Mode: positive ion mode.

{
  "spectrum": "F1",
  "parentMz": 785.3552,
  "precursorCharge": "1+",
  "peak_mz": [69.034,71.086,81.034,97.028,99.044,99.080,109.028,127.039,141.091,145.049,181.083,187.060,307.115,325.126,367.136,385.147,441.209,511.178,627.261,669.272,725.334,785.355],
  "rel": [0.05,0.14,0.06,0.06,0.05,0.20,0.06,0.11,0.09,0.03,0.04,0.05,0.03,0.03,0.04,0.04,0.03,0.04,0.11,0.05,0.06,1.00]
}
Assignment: Ion formula probably C36H58NaO17+. This scan alone may not settle the call. Confidence 0.70. Elutes at 6.8 min.
Fragment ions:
- 785.355 C36H58NaO17+ (precursor)
- 725.334 C34H54NaO15+ (loss of C2H4O2)
- 669.272 C30H46NaO15+
- 627.261 C28H44NaO14+
- 511.178 C22H32NaO12+
- 441.209 C20H34NaO9+
- 385.147 C16H26NaO9+
- 367.136 C16H24NaO8+
- 325.126 C14H22NaO7+
- 307.115 C14H20NaO6+
- 187.060 C8H11O5+
- 181.083 C8H14NaO3+
- 145.049 C6H9O4+
- 141.091 C8H13O2+
- 127.039 C6H7O3+
- 109.028 C6H5O2+
- 99.080 C6H11O+
- 99.044 C5H7O2+
- 97.028 C5H5O2+
- 81.034 C5H5O+
- 71.086 C5H11+
- 69.034 C4H5O+

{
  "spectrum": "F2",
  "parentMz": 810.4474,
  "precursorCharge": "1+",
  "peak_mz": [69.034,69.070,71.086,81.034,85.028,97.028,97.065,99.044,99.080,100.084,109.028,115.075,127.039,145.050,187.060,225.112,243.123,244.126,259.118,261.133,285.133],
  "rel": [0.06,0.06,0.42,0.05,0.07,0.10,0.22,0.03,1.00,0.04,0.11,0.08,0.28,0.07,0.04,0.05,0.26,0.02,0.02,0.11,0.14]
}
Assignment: Ion C38H68NO17+, likely [M+NH4]+ of C38H64O17; structure open. Confidence 0.81. Elutes at 6.9 min.
Fragment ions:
- 285.133 C14H21O6+
- 261.133 C12H21O6+
- 243.123 C12H19O5+
- 225.112 C12H17O4+
- 145.050 C6H9O4+
- 127.039 C6H7O3+
- 115.075 C6H11O2+
- 109.028 C6H5O2+
- 99.080 C6H11O+
- 97.065 C6H9O+
- 97.028 C5H5O2+
- 85.028 C4H5O2+
- 81.034 C5H5O+
- 71.086 C5H11+
- 69.070 C5H9+
- 69.034 C4H5O+

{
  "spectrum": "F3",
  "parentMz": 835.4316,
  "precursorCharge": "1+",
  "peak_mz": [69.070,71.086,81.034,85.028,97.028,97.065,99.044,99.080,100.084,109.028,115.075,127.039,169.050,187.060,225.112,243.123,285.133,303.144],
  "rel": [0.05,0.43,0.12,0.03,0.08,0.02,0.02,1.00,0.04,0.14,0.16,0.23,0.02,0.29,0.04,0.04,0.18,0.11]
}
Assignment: Ion formula probably C40H67O18+. Confidence 0.75. Elutes at 6.9 min.
Fragment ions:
- 303.144 C14H23O7+
- 285.133 C14H21O6+
- 187.060 C8H11O5+
- 127.039 C6H7O3+
- 115.075 C6H11O2+
- 109.028 C6H5O2+
- 99.080 C6H11O+
- 97.028 C5H5O2+
- 81.034 C5H5O+
- 71.086 C5H11+
- 69.070 C5H9+

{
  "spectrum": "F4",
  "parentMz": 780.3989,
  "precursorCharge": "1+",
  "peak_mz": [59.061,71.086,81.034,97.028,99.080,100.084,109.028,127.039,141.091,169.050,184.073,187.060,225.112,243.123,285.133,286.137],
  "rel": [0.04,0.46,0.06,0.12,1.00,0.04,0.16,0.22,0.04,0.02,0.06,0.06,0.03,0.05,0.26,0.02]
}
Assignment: Ion formula probably C36H62NO17+. Confidence 0.56. Elutes at 7.0 min.
Fragment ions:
- 285.133 C14H21O6+
- 243.123 C12H19O5+
- 187.060 C8H11O5+
- 127.039 C6H7O3+
- 109.028 C6H5O2+
- 99.080 C6H11O+
- 97.028 C5H5O2+
- 81.034 C5H5O+
- 71.086 C5H11+

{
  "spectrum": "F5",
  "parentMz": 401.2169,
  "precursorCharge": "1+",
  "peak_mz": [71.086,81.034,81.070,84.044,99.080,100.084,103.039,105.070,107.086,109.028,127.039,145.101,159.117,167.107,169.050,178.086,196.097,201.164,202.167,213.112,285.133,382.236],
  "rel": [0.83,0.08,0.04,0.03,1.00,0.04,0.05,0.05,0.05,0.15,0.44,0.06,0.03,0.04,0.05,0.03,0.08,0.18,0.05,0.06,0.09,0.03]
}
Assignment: Ion C20H33O8+, likely [M+H]+ of C20H32O8; structure open. Confidence 0.74. Elutes at 7.1 min.
Fragment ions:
- 285.133 C14H21O6+
- 213.112 C11H17O4+
- 201.164 C15H21+
- 169.050 C8H9O4+
- 145.101 C11H13+
- 127.039 C6H7O3+
- 109.028 C6H5O2+
- 107.086 C8H11+
- 105.070 C8H9+
- 103.039 C4H7O3+
- 99.080 C6H11O+
- 81.070 C6H9+
- 81.034 C5H5O+
- 71.086 C5H11+

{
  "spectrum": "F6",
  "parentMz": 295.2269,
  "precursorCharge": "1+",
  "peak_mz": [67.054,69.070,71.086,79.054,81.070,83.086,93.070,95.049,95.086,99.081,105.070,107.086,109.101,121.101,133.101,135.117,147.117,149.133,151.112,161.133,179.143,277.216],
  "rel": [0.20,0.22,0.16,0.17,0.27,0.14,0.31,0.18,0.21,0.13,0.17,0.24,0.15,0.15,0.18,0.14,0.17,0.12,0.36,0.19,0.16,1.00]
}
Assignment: Tentatively the lipid FA 18:3;O (C18H30O3, [M+H]+). Confidence 0.56. Elutes at 6.9 min.
Fragment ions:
- 277.216 C18H29O2+ (loss of H2O)
- 179.143 C12H19O+
- 161.133 C12H17+
- 151.112 C10H15O+
- 149.133 C11H17+
- 147.117 C11H15+
- 135.117 C10H15+
- 133.101 C10H13+
- 121.101 C9H13+
- 109.101 C8H13+
- 107.086 C8H11+
- 105.070 C8H9+
- 99.081 C6H11O+
- 95.086 C7H11+
- 95.049 C6H7O+
- 93.070 C7H9+
- 83.086 C6H11+
- 81.070 C6H9+
- 79.054 C6H7+
- 71.086 C5H11+
- 69.070 C5H9+
- 67.054 C5H7+

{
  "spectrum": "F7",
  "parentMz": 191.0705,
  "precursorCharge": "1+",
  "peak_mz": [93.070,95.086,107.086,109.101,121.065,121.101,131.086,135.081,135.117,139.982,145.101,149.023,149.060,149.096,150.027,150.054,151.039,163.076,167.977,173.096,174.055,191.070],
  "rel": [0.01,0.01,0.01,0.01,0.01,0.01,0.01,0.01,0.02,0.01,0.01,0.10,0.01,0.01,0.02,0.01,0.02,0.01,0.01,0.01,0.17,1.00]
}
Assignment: Ion formula probably C11H11O3+. This scan alone may not settle the call. Elutes at 7.0 min.

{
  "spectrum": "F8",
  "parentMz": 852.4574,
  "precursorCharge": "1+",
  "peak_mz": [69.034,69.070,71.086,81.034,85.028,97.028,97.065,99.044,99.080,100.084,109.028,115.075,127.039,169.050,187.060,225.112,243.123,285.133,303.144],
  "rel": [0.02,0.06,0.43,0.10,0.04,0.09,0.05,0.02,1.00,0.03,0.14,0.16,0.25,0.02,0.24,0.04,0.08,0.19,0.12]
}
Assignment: Ion formula probably C40H70NO18+. This ion alone may not settle the call. Confidence 0.54. Elutes at 6.9 min.
Fragment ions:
- 303.144 C14H23O7+
- 285.133 C14H21O6+
- 243.123 C12H19O5+
- 187.060 C8H11O5+
- 127.039 C6H7O3+
- 115.075 C6H11O2+
- 109.028 C6H5O2+
- 99.080 C6H11O+
- 97.065 C6H9O+
- 97.028 C5H5O2+
- 85.028 C4H5O2+
- 81.034 C5H5O+
- 71.086 C5H11+
- 69.070 C5H9+

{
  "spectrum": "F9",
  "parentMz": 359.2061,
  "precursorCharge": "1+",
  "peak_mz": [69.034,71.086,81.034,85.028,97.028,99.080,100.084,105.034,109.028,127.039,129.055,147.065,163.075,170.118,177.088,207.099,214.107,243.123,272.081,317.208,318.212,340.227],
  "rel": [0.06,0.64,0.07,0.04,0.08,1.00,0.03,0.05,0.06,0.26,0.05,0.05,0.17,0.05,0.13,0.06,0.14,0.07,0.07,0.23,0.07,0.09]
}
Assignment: Ion C18H31O7+, likely [M+H]+ of C18H30O7; structure open. This scan alone may not settle the call. Confidence 0.73. Elutes at 6.8 min.
Fragment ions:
- 243.123 C12H19O5+
- 163.075 C10H11O2+
- 147.065 C6H11O4+
- 129.055 C6H9O3+
- 127.039 C6H7O3+
- 109.028 C6H5O2+
- 105.034 C7H5O+
- 99.080 C6H11O+
- 97.028 C5H5O2+
- 85.028 C4H5O2+
- 81.034 C5H5O+
- 71.086 C5H11+
- 69.034 C4H5O+

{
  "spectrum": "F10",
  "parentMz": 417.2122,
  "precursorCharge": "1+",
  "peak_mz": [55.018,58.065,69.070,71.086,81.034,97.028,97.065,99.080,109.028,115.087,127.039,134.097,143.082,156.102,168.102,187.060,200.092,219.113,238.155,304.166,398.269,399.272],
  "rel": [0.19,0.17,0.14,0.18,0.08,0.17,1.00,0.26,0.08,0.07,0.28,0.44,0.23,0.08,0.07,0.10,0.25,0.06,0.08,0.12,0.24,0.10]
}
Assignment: Ion formula probably C20H33O9+. Confidence 0.81. Elutes at 7.2 min.
Fragment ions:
- 187.060 C8H11O5+
- 127.039 C6H7O3+
- 109.028 C6H5O2+
- 99.080 C6H11O+
- 97.065 C6H9O+
- 97.028 C5H5O2+
- 81.034 C5H5O+
- 71.086 C5H11+
- 69.070 C5H9+
- 55.018 C3H3O+

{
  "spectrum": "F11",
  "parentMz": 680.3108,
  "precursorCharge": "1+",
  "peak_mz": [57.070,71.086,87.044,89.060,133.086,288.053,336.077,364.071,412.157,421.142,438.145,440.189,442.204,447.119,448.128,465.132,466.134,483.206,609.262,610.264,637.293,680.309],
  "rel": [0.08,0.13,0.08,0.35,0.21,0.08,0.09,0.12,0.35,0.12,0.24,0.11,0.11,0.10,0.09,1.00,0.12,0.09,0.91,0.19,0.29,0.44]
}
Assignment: By mass alone: 133.086 C6H13O3+, 89.060 C4H9O2+, 87.044 C4H7O2+, 71.086 C5H11+, 57.070 C4H9+. Commonly read as 133.086 (polyethylene glycol unit), 89.060 (polyethylene glycol unit), though other structures fit. Elutes at 7.0 min.

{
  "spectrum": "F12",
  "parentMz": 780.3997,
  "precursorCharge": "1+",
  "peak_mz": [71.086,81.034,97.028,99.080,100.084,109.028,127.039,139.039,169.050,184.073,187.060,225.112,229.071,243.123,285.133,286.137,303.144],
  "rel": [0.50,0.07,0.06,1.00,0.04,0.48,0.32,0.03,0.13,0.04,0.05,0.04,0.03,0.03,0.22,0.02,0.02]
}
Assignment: Ion formula probably C36H62NO17+. Confidence 0.56. Elutes at 7.2 min.
Fragment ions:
- 285.133 C14H21O6+
- 187.060 C8H11O5+
- 169.050 C8H9O4+
- 127.039 C6H7O3+
- 109.028 C6H5O2+
- 99.080 C6H11O+
- 97.028 C5H5O2+
- 81.034 C5H5O+
- 71.086 C5H11+

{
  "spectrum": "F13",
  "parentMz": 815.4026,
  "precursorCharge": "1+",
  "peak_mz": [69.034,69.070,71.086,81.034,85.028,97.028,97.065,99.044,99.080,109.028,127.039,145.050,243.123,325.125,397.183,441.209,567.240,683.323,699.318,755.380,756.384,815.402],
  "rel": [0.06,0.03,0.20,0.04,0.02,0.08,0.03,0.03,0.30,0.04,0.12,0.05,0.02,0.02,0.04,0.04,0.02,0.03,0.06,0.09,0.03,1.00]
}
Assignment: Ion C38H64NaO17+, likely [M+Na]+ of C38H64O17; structure open. This ion alone may not settle the call. Confidence 0.75. Elutes at 6.9 min.
Fragment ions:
- 815.402 C38H64NaO17+ (precursor)
- 699.318 C32H52NaO15+
- 683.323 C32H52NaO14+
- 567.240 C26H40NaO12+
- 441.209 C20H34NaO9+
- 397.183 C18H30NaO8+
- 325.125 C14H22NaO7+
- 243.123 C12H19O5+
- 145.050 C6H9O4+
- 127.039 C6H7O3+
- 109.028 C6H5O2+
- 99.080 C6H11O+
- 99.044 C5H7O2+
- 97.065 C6H9O+
- 97.028 C5H5O2+
- 85.028 C4H5O2+
- 81.034 C5H5O+
- 71.086 C5H11+
- 69.070 C5H9+
- 69.034 C4H5O+

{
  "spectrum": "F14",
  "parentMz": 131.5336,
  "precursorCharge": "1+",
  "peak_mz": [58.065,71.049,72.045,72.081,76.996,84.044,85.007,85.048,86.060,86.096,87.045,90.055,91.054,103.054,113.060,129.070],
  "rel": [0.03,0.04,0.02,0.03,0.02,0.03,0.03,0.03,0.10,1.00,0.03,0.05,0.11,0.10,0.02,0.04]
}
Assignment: No annotation. Elutes at 7.2 min.

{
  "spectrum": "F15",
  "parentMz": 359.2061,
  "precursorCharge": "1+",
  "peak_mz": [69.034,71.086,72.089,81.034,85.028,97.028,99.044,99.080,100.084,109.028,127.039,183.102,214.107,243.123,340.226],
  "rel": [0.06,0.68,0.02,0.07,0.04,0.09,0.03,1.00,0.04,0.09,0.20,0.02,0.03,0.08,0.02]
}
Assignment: The ion is C18H31O7+. This scan alone may not settle the call. Confidence 0.94. Elutes at 7.2 min.
Fragment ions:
- 243.123 C12H19O5+
- 127.039 C6H7O3+
- 109.028 C6H5O2+
- 99.080 C6H11O+
- 97.028 C5H5O2+
- 85.028 C4H5O2+
- 81.034 C5H5O+
- 71.086 C5H11+
- 69.034 C4H5O+

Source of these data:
Organism or sample type: Alternaria
Acquired on: Q Exactive
Study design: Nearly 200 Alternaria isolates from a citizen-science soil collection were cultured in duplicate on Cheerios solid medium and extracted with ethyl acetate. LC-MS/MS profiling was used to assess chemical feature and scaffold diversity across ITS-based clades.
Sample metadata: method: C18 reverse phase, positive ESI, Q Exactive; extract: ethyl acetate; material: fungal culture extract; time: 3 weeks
Title: Chemical and Genetic Fungal Diversity
